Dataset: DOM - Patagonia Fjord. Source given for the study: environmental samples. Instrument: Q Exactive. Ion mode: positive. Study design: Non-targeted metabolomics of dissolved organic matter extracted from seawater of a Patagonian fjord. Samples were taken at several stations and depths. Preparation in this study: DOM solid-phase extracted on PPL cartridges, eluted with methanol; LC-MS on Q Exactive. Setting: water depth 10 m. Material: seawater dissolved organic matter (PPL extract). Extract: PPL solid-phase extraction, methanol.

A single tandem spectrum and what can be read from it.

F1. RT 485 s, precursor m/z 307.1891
strong (>30%): 307.189 [C16H28NaO4+ precursor]
medium (5-30%): 247.131 [C13H20NaO3+ (loss of C3H8O)] 123.080 109.065 [C7H9O+] 99.081 [C6H11O+] 289.180 95.049 [C6H7O+] 99.044 [C5H7O2+] 149.096 119.086 [C9H11+] 135.080 289.144 145.101 [C11H13+] 111.081 [C7H11O+] 151.076 [C9H11O2+] 229.123 133.101 191.107
What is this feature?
Ion C16H28NaO4+, likely [M+Na]+ of C16H28O4; structure open. This ion alone may not settle the call. Confidence 0.70.
